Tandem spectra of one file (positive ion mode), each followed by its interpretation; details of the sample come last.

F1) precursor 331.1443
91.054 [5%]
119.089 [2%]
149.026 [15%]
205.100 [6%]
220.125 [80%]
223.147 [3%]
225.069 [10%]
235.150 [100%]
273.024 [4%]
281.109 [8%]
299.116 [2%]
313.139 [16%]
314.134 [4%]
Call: Ranked ion formulas (unconfirmed): C21H19N2O2+ (66% of fragment height). RT 116 s.

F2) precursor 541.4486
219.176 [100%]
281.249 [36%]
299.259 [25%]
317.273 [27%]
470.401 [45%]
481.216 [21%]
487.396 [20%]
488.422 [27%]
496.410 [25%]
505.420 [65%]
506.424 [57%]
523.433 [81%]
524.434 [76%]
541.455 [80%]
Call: Unassigned. RT 117 s.

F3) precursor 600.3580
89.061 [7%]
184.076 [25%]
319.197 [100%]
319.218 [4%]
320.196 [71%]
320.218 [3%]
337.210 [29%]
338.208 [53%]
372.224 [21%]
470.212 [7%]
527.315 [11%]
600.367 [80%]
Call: Not annotated. RT 120 s.

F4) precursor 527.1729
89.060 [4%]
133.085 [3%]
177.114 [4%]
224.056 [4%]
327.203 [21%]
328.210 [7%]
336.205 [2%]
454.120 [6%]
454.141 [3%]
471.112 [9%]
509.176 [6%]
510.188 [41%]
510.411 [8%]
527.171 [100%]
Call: Losses from the precursor: C4H8 to 471.112. By mass alone: 89.060 C4H9O2+. RT 132 s.

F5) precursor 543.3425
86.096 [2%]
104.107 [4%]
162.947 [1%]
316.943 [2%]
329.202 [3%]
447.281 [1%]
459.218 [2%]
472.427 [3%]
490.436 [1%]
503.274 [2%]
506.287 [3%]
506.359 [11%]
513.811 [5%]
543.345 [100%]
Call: By mass alone: 104.107 C5H14NO+, 86.096 C5H12N+. Possible markers: 104.107 (choline). RT 153 s.

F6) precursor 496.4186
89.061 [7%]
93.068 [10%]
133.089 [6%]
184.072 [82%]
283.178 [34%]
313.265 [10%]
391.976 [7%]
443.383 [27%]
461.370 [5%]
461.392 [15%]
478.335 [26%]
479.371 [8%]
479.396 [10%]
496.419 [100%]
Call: Losses from the precursor: NH3 to 479.396. By mass alone: 89.061 C4H9O2+. RT 186 s.

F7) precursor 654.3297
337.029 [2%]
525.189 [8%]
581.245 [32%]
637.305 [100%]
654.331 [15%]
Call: Tentatively CC(C)(C)c1ccc(OP2(=O)OCC3(CO2)COP(=O)(Oc2ccc(C(C)(C)C)cc2C(C)(C)C)OC3)c(C(C)(C)C)c1 (C33H50O8P2, [M+NH4]+). Estimated probability 0.63. RT 190 s.
Peak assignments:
- 654.331 precursor
- 637.305 C33H51O8P2+ loss of NH3
- 581.245 C29H43O8P2+ loss of C4H11N
Structure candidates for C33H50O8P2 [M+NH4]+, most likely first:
- CC(C)(C)c1ccc(OP2(=O)OCC3(CO2)COP(=O)(Oc2ccc(C(C)(C)C)cc2C(C)(C)C)OC3)c(C(C)(C)C)c1 (63%)
- other (37%)

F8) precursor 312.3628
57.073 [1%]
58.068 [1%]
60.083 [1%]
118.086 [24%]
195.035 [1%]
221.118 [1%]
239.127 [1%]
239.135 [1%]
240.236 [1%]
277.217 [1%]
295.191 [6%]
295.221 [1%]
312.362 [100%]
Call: Best ion formula, uncertain: C21H46N+. RT 239 s.

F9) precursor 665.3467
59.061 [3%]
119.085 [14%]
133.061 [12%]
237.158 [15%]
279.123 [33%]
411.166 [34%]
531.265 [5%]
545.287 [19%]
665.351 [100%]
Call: By mass alone: 119.085 C9H11+, 59.061 C2H7N2+. RT 265 s.

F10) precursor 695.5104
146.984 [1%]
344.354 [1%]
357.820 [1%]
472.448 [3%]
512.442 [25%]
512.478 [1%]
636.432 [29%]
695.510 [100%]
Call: Composition C37H73N2NaO6P+; not identified further. Likely class: Sphingolipids. Estimated probability 0.98. RT 278 s.
Peak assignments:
- 695.510 precursor
- 512.442 C32H59NNaO2+
- 472.448 C30H59NNaO+
- 146.984 C4H4O4P+

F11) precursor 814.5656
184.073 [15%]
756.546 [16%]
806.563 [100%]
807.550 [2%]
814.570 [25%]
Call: Best ion formula, uncertain: C46H82NNaO7P+. Another ion of the same compound would help confirm this. Much of the strong signal is not assigned to this ion. RT 374 s.

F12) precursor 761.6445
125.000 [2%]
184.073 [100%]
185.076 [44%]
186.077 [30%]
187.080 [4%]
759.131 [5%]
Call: Likely formula C43H89N2O6P ([M+H]+, ion C43H90N2O6P+). Estimated probability 0.87. RT 384 s.
Peak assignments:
- 184.073 C5H15NO4P+

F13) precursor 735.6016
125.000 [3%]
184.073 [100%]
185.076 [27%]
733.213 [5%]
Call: Ranked ion formulas (unconfirmed): C40H84N2O7P+ (90% of fragment height). RT 406 s.

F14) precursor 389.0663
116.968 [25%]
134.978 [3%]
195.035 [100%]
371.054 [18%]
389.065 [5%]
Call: The ion at 195.035 would be the monomer if this is a proton-bound dimer. Ranked ion formulas (unconfirmed): C13H18N4O6PS+ (82% of fragment height). RT 488 s.

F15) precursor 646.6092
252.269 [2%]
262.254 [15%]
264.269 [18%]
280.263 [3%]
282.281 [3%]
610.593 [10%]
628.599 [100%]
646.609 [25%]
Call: Composition C42H80NO3+; not identified further. RT 493 s.

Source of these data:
Species: Homo sapiens
This injection: clinical group: no significant arthralgia, stayed on therapy; material: serum; method: positive mode; time: baseline; treatment: before aromatase inhibitor therapy
Dataset: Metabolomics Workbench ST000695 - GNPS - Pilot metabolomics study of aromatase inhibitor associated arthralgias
